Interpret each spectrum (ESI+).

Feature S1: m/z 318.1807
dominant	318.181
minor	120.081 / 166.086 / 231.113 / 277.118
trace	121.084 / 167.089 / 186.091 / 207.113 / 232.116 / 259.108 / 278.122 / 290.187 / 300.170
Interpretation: Best ion formula, uncertain: C17H24N3O3+. Retention 2.5 min.
Peak formulas, by exact mass: 318.181 = precursor; 259.108 = C14H15N2O3+ loss of C3H9N; 231.113 = C13H15N2O2+ loss of C4H9NO; 186.091 = C12H12NO+; 166.086 = C9H12NO2+; 120.081 = C8H10N+

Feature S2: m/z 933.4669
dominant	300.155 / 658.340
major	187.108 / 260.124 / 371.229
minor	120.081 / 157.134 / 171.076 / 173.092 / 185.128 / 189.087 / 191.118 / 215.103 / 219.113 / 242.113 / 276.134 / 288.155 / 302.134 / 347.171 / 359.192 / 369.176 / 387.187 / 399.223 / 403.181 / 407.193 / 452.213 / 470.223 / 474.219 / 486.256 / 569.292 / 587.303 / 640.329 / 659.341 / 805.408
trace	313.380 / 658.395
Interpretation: Small ions: 173.092 C7H13N2O3+, 171.076 C7H11N2O3+, 120.081 C8H10N+. Retention 3.4 min.

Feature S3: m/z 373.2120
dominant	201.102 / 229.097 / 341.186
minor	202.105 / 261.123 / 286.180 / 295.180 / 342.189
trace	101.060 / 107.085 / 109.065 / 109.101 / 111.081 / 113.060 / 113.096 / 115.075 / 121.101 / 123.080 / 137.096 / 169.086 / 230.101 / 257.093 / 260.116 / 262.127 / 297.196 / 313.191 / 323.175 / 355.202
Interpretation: Best ion formula, uncertain: C21H29N2O4+. Retention 6.7 min.
Peak formulas, by exact mass: 341.186 = C20H25N2O3+ loss of CH4O; 295.180 = C19H23N2O+ loss of C2H6O3; 286.180 = C18H24NO2+ loss of C3H5NO2; 261.123 = C14H17N2O3+; 229.097 = C13H13N2O2+; 201.102 = C12H13N2O+

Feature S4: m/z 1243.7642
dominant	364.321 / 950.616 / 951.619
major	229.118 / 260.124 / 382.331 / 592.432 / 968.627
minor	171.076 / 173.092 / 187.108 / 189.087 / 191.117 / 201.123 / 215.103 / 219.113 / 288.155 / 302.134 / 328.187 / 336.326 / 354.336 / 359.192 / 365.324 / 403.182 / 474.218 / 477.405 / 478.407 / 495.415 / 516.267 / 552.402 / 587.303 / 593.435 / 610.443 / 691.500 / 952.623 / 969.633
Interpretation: Small ions: 173.092 C7H13N2O3+, 171.076 C7H11N2O3+. Retention 8.1 min.

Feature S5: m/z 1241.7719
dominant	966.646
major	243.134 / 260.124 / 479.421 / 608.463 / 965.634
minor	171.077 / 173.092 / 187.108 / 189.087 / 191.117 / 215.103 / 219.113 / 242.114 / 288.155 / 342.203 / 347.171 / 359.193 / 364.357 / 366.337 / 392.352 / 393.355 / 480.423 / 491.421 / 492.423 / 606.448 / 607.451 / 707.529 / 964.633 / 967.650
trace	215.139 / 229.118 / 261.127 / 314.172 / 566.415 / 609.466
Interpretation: Small ions: 173.092 C7H13N2O3+, 171.077 C7H11N2O3+. Retention 8.4 min.

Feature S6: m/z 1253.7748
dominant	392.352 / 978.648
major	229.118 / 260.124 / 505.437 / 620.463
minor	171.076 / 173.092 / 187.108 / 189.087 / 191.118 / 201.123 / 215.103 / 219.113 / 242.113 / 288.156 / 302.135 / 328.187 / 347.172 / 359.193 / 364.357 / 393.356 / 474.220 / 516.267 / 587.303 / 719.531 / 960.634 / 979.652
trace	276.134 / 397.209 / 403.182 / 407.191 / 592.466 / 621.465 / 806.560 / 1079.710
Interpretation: Small ions: 173.092 C7H13N2O3+, 171.076 C7H11N2O3+. Retention 8.5 min.

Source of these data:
Organism or sample type: Streptomyces sp.
Acquired on: Q Exactive
Extract: methanol
Material: culture extract
Time: 14 days
Medium: ISP-2 agar
Method: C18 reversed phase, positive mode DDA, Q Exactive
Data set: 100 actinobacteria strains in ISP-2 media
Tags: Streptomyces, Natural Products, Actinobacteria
